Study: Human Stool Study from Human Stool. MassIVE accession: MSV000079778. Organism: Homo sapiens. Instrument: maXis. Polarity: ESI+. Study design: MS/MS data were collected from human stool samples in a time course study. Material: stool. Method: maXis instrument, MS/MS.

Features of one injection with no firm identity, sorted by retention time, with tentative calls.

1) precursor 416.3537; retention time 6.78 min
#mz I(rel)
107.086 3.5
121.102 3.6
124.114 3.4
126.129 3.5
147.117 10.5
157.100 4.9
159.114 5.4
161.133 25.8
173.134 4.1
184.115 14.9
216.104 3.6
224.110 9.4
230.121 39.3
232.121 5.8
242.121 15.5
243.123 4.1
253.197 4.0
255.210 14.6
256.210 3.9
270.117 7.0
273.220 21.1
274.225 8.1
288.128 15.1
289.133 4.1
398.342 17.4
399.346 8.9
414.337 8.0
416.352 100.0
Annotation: Tentatively Tomatidine, CC1CCC2(NC1)OC1CC3C4CCC5CC(O)CCC5(C)C4CCC3(C)C1C2C (C27H45NO2, [M+H]+).

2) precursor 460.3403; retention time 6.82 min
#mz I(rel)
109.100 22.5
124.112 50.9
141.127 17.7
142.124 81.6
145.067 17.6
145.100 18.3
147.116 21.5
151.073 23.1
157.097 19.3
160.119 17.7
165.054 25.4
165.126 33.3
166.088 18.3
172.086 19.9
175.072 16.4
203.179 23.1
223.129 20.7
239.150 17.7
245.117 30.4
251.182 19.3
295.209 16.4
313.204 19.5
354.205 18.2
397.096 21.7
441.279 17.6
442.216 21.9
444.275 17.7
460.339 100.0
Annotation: Tentative composition C28H46NO4+. This scan alone may not settle the call. Estimated probability 0.71.
Fragment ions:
- 109.100 = C8H13+
- 124.112 = C8H14N+
- 141.127 = C9H17O+
- 142.124 = C8H16NO+
- 145.100 = C11H13+
- 147.116 = C11H15+
- 165.054 = C9H9O3+
- 165.126 = C11H17O+
- 203.179 = C15H23+
- 245.117 = C15H17O3+
- 251.182 = C19H23+
- 460.339 = C28H46NO4+ (precursor)

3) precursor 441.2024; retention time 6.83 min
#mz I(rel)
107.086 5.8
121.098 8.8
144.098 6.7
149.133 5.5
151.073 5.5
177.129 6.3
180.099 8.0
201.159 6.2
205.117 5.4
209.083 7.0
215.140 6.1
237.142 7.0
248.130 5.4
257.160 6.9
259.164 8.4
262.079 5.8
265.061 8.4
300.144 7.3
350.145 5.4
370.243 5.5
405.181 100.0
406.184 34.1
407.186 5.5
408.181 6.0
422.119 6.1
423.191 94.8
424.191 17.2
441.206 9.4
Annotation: C24H29N2O6+; most likely C24H28N2O6 as [M+H]+. No structure assigned. Estimated probability 0.70.
Fragment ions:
- 107.086 = C8H11+
- 121.098 = C4H13N2O2+
- 149.133 = C11H17+
- 151.073 = C4H11N2O4+
- 177.129 = C12H17O+
- 201.159 = C10H21N2O2+
- 205.117 = C8H17N2O4+
- 237.142 = C9H21N2O5+
- 259.164 = C12H23N2O4+ (C12H6O2 lost)
- 265.061 = C15H9N2O3+ (C9H20O3 lost)
- 300.144 = C14H22NO6+ (C10H7N lost)
- 405.181 = C24H25N2O4+ (2 H2O lost)
- 423.191 = C24H27N2O5+ (H2O lost)
- 441.206 = C24H29N2O6+ (precursor)

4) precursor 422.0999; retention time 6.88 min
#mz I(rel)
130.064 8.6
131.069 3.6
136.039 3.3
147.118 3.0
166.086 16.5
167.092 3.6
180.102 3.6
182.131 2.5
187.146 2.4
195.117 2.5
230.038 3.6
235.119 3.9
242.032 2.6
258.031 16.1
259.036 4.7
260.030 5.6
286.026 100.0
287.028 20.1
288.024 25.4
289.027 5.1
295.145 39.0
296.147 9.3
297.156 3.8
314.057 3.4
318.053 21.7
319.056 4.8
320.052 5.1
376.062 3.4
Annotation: [M+H]+ of C20H20ClNO7, probably O-Des[2-aminoethyl]-O-carboxymethyl dehydroamlodipine, CCOC(=O)c1c(COCC(=O)O)nc(C)c(C(=O)OC)c1-c1ccccc1Cl. Class: Benzene and substituted derivatives. Estimated probability 0.83.
Candidates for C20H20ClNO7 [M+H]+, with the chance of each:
- O-Des[2-aminoethyl]-O-carboxymethyl dehydroamlodipine, CCOC(=O)c1c(COCC(=O)O)nc(C)c(C(=O)OC)c1-c1ccccc1Cl, p=83%
- not listed, p=17%
Fragment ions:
- 130.064 = C9H8N+
- 166.086 = C9H12NO2+
- 258.031 = C14H9ClNO2+ (C6H12O5 lost)
- 260.030 = C10H11ClNO5+ (C10H10O2 lost)
- 286.026 = C15H9ClNO3+ (C5H12O4 lost)
- 318.053 = C16H13ClNO4+ (C4H8O3 lost)
- 320.052 = C12H15ClNO7+ (C8H6 lost)

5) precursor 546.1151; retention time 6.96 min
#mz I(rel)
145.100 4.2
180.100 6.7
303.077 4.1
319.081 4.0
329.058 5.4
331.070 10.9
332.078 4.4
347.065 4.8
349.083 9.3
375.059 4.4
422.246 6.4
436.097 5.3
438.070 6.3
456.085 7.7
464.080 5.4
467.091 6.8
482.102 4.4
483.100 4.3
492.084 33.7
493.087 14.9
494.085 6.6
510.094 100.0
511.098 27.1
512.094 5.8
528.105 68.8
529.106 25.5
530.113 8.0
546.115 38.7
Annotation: C27H20N3O10+; most likely C27H19N3O10 as [M+H]+. No structure assigned. Estimated probability 0.86.
Fragment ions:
- 331.070 = C19H11N2O4+
- 347.065 = C19H11N2O5+ (C8H9NO5 lost)
- 375.059 = C20H11N2O6+ (C7H9NO4 lost)
- 456.085 = C24H14N3O7+ (C3H6O3 lost)
- 467.091 = C26H15N2O7+ (CH5NO3 lost)
- 482.102 = C26H16N3O7+ (CH2O2 + H2O lost)
- 492.084 = C27H14N3O7+ (3 H2O lost)
- 494.085 = C23H16N3O10+ (C4H4 lost)
- 510.094 = C27H16N3O8+ (2 H2O lost)
- 528.105 = C27H18N3O9+ (H2O lost)
- 546.115 = C27H20N3O10+ (precursor)

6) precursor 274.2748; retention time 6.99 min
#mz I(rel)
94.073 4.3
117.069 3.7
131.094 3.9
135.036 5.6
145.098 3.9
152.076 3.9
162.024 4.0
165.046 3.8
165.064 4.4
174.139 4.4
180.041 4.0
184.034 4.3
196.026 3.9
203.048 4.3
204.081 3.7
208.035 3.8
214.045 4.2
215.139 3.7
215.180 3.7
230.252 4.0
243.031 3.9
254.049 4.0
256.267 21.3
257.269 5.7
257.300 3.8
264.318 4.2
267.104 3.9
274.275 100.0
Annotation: Tentative composition C16H36NO2+. This scan alone may not settle the call.

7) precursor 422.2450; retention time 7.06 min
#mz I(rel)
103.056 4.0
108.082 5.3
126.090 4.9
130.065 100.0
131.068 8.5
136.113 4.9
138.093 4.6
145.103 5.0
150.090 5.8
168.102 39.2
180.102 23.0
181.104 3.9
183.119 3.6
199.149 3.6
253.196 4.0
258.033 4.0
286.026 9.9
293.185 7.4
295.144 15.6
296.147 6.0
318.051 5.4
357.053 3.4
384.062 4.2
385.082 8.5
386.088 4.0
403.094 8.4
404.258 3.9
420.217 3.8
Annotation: Tentative composition C25H32N3O3+. Estimated probability 0.59.
Fragment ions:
- 108.082 = C7H10N+
- 126.090 = C7H12NO+
- 130.065 = C9H8N+
- 136.113 = C9H14N+
- 138.093 = C8H12NO+
- 145.103 = C11H13+
- 150.090 = C9H12NO+
- 168.102 = C9H14NO2+
- 180.102 = C10H14NO2+
- 293.185 = C16H25N2O3+ (C9H7N lost)
- 295.144 = C18H19N2O2+ (C7H13NO lost)

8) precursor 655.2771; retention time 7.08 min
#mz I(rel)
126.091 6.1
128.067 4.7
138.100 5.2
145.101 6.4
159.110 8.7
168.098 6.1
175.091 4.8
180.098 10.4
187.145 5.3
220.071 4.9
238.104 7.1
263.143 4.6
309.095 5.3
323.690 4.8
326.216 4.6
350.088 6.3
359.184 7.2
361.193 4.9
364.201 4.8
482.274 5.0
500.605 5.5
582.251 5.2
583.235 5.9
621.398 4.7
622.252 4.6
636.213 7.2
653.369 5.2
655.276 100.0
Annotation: Tentative composition C34H40N4NaO8+. This ion alone may not settle the call. Estimated probability 0.67.
Fragment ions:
- 126.091 = C7H12NO+
- 138.100 = C5H13N3Na+
- 655.276 = C34H40N4NaO8+ (precursor)
